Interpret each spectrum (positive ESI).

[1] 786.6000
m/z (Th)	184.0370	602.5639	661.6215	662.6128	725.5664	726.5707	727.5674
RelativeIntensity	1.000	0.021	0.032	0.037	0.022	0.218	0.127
Ion formula probably C44H85NO8P+. Class: Glycerophospholipids. A better scan would help confirm this. It comes off at 21.7 min.
Annotated peaks: m/z 184.0370 C4H11NO5P+

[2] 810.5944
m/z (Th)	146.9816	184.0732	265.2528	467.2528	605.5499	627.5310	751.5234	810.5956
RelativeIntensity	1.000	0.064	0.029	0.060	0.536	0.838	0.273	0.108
Composition C44H86NNaO8P+; not identified further. A better scan would help confirm this. It comes off at 21.9 min.
Annotated peaks: m/z 810.5956 precursor; m/z 751.5234 C41H77NaO8P+ loss of C3H9N; m/z 627.5310 C39H72NaO4+ loss of C5H14NO4P; m/z 467.2528 C23H41NaO6P+; m/z 146.9816 C2H5NaO4P+

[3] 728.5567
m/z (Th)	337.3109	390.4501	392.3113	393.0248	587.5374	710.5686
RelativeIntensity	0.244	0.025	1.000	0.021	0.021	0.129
Ion formula probably C41H79NO7P+. A better scan would help confirm this. It comes off at 21.9 min.

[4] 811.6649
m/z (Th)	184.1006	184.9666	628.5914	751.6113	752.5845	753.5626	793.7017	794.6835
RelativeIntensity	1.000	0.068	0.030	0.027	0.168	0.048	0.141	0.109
Likely the lipid SM 42:3;O2 (C47H91N2O6P, [M+H]+). A better scan would help confirm this. It comes off at 22.0 min.

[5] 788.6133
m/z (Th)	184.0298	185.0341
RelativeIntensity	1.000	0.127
Composition C44H87NO8P+; not identified further. A better scan would help confirm this. It comes off at 22.2 min.

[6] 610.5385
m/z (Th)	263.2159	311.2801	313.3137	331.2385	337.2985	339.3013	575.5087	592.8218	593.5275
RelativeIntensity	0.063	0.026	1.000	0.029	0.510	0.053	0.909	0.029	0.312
Ion formula probably C37H72NO5+. It comes off at 22.2 min.

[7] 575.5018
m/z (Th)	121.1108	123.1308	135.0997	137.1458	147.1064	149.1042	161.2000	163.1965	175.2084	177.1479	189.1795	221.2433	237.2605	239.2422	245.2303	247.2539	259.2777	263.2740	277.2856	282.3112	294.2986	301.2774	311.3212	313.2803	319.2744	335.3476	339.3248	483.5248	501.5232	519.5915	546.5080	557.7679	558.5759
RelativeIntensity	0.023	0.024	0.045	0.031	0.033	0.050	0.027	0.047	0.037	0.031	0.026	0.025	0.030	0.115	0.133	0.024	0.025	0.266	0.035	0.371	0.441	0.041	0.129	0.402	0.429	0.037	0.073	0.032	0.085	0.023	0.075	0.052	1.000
Ion formula probably C37H67O4+. Some main peaks are unassigned, so the spectrum may be mixed. It comes off at 22.3 min.

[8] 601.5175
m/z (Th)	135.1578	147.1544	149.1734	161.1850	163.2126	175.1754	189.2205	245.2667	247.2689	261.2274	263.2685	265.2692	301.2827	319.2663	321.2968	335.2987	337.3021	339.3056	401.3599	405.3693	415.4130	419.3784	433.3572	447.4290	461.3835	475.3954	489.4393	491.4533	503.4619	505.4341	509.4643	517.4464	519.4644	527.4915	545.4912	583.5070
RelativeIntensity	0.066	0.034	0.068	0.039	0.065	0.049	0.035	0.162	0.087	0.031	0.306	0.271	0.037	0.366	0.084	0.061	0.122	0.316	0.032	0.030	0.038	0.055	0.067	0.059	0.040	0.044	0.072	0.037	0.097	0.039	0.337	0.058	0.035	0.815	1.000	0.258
Ion formula probably C39H69O4+. It comes off at 22.3 min.

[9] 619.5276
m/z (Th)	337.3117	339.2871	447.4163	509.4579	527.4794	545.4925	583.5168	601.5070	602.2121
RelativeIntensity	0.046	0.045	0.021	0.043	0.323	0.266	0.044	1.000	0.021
Composition C39H71O5+; not identified further. A better scan would help confirm this. Some main peaks are unassigned, so the spectrum may be mixed. It comes off at 22.4 min.

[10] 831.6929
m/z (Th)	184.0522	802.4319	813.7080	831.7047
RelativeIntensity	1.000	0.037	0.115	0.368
Likely formula C47H95N2O7P ([M+H]+, ion C47H96N2O7P+). A better scan would help confirm this. It comes off at 22.4 min.

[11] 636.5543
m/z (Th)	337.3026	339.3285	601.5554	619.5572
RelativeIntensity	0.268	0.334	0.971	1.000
Ion formula probably C39H74NO5+. A better scan would help confirm this. It comes off at 22.4 min.

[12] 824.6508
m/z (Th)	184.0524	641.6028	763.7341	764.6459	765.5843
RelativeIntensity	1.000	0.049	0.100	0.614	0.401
Likely formula C48H90NO7P ([M+H]+, ion C48H91NO7P+). Class: Glycerophospholipids. A better scan would help confirm this. It comes off at 22.5 min.
Annotated peaks: m/z 764.6459 C47H89O5P+•; m/z 641.6028 C47H77+ loss of CH14NO7P

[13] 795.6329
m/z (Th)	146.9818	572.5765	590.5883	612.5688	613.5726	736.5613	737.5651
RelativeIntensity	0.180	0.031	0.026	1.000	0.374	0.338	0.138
Likely formula C44H89N2O6P ([M+Na]+, ion C44H89N2NaO6P+). It comes off at 22.5 min.
Annotated peaks: m/z 736.5613 C41H80NNaO6P+ loss of C3H9N; m/z 146.9818 C2H5NaO4P+

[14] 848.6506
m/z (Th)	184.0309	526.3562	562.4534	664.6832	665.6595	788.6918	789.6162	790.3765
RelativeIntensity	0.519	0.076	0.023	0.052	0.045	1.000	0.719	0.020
Ion formula probably C50H91NO7P+. A better scan would help confirm this. It comes off at 22.6 min.
Annotated peaks: m/z 789.6162 C48H86O6P+ loss of C2H5NO; m/z 665.6595 C47H85O+ loss of C3H6NO6P

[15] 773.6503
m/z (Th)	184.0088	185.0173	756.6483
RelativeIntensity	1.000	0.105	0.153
Composition C44H90N2O6P+; not identified further. A better scan would help confirm this. It comes off at 22.6 min.

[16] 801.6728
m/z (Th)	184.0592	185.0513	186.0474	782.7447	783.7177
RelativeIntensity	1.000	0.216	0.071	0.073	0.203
Ion formula probably C46H92N2O6P+. The selected precursor is its M+2 isotope peak. It comes off at 22.7 min.

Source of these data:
Source: Homo sapiens
Preparation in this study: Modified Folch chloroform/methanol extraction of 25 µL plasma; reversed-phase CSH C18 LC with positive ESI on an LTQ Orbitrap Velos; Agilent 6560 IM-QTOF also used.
Sample: extract: modified Folch chloroform/methanol; material: plasma; method: LC-MS positive mode, Orbitrap Velos, CSH column
Title: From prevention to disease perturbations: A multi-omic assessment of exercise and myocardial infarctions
